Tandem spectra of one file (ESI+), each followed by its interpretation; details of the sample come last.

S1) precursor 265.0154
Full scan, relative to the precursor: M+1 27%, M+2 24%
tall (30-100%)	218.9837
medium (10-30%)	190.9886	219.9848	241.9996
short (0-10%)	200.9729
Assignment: Likely metal adduct ion. Confidence 0.66. Observed at 0.7 min. Energy setting: 30.

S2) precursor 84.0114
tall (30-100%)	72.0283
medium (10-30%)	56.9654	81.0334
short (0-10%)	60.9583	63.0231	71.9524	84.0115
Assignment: No annotation. The spectrum may be mixed. Observed at 0.7 min. Energy setting: 30.

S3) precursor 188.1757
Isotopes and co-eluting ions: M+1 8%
tall (30-100%)	60.0813 [C3H10N+]	84.0809 [C5H10N+]	130.0861
medium (10-30%)	72.0812 [C4H10N+ (piece *CCCCN)]	100.0756 [C5H10NO+ (piece *CCCNC(C)=O)]	171.1490 [C9H19N2O+]	188.1756 [C9H22N3O+ precursor]
short (0-10%)	114.0912 [C6H12NO+]
Assignment: Likely N1-Acetylspermidine, CC(=O)NCCCNCCCCN (C9H21N3O, [M+H]+). Likely class: Carboximidic acids and derivatives. Confidence 0.84. Observed at 0.7 min. Energy setting: 30.
Ranked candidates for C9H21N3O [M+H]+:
N1-Acetylspermidine, CC(=O)NCCCNCCCCN: 84%
something else: 16%

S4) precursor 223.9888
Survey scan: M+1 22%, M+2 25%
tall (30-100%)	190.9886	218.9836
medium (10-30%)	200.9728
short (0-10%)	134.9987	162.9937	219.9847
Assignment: Likely metal adduct ion. Confidence 0.58. Observed at 0.7 min. Energy setting: 30.

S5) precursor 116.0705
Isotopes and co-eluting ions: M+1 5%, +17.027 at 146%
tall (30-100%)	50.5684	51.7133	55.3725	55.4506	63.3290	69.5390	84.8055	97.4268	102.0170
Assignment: The ion is C5H10NO2+. This ion alone may not settle the call. Some main peaks are unassigned, so the spectrum may be mixed. Observed at 0.7 min. Energy setting: 30.

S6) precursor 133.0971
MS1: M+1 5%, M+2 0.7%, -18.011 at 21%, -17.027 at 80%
tall (30-100%)	70.0656 [C4H8N+]	116.0703 [C5H10NO2+]
short (0-10%)	115.0867 [C5H11N2O+]
Assignment: Likely Ornithine, NCCCC(N)C(=O)O (C5H12N2O2, [M+H]+). Likely class: Carboxylic acids and derivatives. Confidence 0.83. Observed at 0.7 min. Energy setting: 30.
Ranked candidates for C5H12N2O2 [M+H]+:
Ornithine, NCCCC(N)C(=O)O: 83%
something else: 17%

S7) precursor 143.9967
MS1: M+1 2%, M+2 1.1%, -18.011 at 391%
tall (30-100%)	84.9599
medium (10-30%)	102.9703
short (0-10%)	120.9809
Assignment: Likely inorganic or metal-containing ion. Confidence 0.80. Observed at 0.7 min. Energy setting: 30.

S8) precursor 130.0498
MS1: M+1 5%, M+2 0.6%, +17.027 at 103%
tall (30-100%)	84.0446 [C4H6NO+]
medium (10-30%)	57.2039	61.3891	82.2707	109.1003
Assignment: Likely glutamic acid, NC(CCC(=O)O)C(=O)O (C5H9NO4, [M+H-H2O]+). Likely class: Carboxylic acids and derivatives. This ion alone may not settle the call. Confidence 0.83. Observed at 0.8 min. Energy setting: 30.

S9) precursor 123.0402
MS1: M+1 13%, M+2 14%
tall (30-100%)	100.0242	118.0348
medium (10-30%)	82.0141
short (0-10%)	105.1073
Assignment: Probably not a sample metabolite as such: magnesium adduct ion, MgC4H7N2O+. Confidence 0.90. Observed at 0.7 min. Energy setting: 30.

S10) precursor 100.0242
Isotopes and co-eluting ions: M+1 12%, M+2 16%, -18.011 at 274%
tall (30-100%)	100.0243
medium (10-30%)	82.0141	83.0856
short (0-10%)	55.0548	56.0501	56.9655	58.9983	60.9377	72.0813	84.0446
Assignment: Precursor loses H2O to 82.0141. Observed at 0.7 min. Energy setting: 30.

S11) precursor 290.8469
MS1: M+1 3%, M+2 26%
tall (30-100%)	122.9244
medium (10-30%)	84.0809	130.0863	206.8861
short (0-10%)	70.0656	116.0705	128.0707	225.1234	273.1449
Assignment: Likely inorganic or metal-containing ion. A better scan would help confirm this. Confidence 0.78. Observed at 0.7 min. Energy setting: 30.

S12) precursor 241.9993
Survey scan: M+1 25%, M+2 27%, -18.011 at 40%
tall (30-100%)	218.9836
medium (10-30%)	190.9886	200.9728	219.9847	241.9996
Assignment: Likely inorganic or metal-containing ion. Confidence 0.80. Observed at 0.6 min. Energy setting: 30.

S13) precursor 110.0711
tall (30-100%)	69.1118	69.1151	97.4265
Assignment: The ion is C5H8N3+. Possibly formed in the source. Some main peaks are unassigned, so the spectrum may be mixed. The spectrum may be mixed. Observed at 0.7 min. Energy setting: 30.

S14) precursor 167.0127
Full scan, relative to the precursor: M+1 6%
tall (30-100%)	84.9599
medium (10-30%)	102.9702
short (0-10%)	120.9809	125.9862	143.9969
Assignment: Likely inorganic or metal-containing ion. Confidence 0.80. Observed at 0.7 min. Energy setting: 30.

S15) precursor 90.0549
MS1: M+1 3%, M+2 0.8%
tall (30-100%)	72.0448 [C3H6NO+]	72.0812	90.0549 [C3H8NO2+ precursor]
medium (10-30%)	61.0290 [C2H5O2+]
short (0-10%)	56.9654	70.0656	73.0288 [C3H5O2+]	87.0041
Assignment: The ion is C3H8NO2+. A better scan would help confirm this. Confidence 0.95. Observed at 0.8 min. Energy setting: 30.
Ranked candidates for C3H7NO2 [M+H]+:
1-amino-1-hydroxypropan-2-one, CC(=O)C(N)O: 11%
1-aminoprop-2-ene-1,1-diol, C=CC(N)(O)O: 9%
3-(aminomethyl)oxiran-2-ol, NCC1OC1O: 6%
beta-Alanine, NCCC(=O)O: 4%
something else: 70%

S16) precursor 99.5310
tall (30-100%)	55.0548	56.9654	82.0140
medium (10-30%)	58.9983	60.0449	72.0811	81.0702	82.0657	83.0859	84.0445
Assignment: No annotation. The spectrum may be mixed. Observed at 0.7 min. Energy setting: 30.

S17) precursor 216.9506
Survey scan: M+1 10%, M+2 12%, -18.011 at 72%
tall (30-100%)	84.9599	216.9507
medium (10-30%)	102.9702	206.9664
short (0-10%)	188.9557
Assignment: Likely inorganic or metal-containing ion. Confidence 0.80. Observed at 0.7 min. Energy setting: 30.

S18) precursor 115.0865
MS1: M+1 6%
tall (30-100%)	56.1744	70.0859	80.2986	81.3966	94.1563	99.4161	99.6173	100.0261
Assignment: The ion is C5H11N2O+. Possibly formed in the source. Some main peaks are unassigned, so the spectrum may be mixed. Observed at 0.7 min. Energy setting: 30.

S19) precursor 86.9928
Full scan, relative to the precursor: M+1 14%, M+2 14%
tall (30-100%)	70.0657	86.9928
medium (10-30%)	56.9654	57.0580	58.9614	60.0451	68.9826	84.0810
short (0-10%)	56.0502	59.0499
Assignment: Precursor loses H2O to 68.9826, C2H4 to 58.9614. Observed at 0.7 min. Energy setting: 30.

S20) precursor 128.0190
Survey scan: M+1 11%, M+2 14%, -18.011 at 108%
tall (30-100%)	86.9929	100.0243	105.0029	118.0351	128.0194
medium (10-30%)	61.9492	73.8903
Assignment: Probably not a sample metabolite as such: magnesium adduct ion, MgC3H6NO3+. Confidence 0.73. Observed at 0.6 min. Energy setting: 30.

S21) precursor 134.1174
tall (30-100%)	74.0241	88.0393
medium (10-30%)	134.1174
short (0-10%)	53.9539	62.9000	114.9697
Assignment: Best ion formula, uncertain: C6H16NO2+. Some main peaks are unassigned, so the spectrum may be mixed. The spectrum may be mixed. Observed at 0.8 min. Energy setting: 30.

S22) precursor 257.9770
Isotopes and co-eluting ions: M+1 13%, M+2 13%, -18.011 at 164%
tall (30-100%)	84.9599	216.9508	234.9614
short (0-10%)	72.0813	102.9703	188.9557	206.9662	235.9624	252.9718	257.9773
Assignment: Likely inorganic or metal-containing ion. Confidence 0.80. Observed at 0.7 min. Energy setting: 30.

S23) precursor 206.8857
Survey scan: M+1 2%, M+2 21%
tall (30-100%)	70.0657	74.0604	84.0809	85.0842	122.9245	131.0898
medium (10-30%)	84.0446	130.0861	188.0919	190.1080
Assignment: No confident match or formula. Observed at 0.8 min. Energy setting: 30.

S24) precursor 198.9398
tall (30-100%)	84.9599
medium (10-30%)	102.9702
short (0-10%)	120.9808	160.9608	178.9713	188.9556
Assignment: Likely inorganic or metal-containing ion. Confidence 0.80. Observed at 0.7 min. Energy setting: 30.

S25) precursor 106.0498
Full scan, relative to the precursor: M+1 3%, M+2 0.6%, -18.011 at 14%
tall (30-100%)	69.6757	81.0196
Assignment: Best ion formula, uncertain: C3H8NO3+. A better scan would help confirm this. Some main peaks are unassigned, so the spectrum may be mixed. Observed at 0.8 min. Energy setting: 30.

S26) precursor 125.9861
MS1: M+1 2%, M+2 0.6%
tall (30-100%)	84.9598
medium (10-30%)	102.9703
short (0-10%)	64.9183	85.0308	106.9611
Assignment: Likely inorganic or metal-containing ion. Confidence 0.65. Observed at 0.7 min. Energy setting: 30.

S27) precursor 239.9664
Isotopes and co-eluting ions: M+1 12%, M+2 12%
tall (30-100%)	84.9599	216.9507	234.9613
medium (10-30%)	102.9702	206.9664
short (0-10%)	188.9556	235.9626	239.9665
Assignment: Likely inorganic or metal-containing ion. Confidence 0.80. Observed at 0.7 min. Energy setting: 30.

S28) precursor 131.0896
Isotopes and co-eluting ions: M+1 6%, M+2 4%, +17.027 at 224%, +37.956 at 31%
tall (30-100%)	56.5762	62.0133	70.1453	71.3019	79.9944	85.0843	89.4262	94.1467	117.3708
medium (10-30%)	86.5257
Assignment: The ion is C6H12NO2+. The selected precursor is its M+1 isotope peak. Observed at 0.7 min. Energy setting: 30.

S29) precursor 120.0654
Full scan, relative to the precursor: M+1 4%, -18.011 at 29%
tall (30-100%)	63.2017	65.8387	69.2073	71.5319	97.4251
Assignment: Best ion formula, uncertain: C4H10NO3+. This ion alone may not settle the call. Some main peaks are unassigned, so the spectrum may be mixed. Observed at 0.8 min. Energy setting: 30.

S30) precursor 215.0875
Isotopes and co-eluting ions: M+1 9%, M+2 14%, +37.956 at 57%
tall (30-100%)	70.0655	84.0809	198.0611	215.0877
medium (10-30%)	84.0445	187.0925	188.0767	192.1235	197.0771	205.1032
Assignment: Precursor loses NH3 to 198.0611, H2O to 197.0771, HCN to 188.0767, CO to 187.0925. Observed at 0.7 min. Energy setting: 30.

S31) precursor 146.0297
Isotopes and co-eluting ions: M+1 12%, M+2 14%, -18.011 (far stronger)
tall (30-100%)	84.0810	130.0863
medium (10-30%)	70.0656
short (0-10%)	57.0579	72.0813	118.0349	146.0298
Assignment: Probably not a sample metabolite as such: magnesium adduct ion, MgC3H8NO4+. A better scan would help confirm this. Confidence 0.79. Observed at 0.7 min. Energy setting: 30.

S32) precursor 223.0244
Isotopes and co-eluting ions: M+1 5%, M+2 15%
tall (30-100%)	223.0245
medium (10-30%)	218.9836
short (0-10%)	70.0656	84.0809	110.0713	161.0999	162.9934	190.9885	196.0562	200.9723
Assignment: Unassigned. Observed at 0.7 min. Energy setting: 30.

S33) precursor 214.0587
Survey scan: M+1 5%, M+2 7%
tall (30-100%)	90.0551 [C3H8NO2+]	214.0591 [C6H13KN3O3+ precursor]
medium (10-30%)	84.0810 [C5H10N+]	110.0714 [C5H8N3+]	168.0769	168.1132
short (0-10%)	70.0659 [C4H8N+]	124.0957	126.0221	154.0615
Assignment: Likely Citrulline, NC(=O)NCCCC(N)C(=O)O (C6H13N3O3, [M+K]+). Likely class: Carboxylic acids and derivatives. This ion alone may not settle the call. Confidence 0.83. Observed at 0.8 min. Energy setting: 30.

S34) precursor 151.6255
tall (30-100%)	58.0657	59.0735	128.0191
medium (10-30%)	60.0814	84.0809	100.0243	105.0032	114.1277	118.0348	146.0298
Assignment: Unknown. The spectrum may be mixed. Observed at 0.8 min. Energy setting: 30.

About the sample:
MS platform: Thermo Scientific Q Exactive Plus
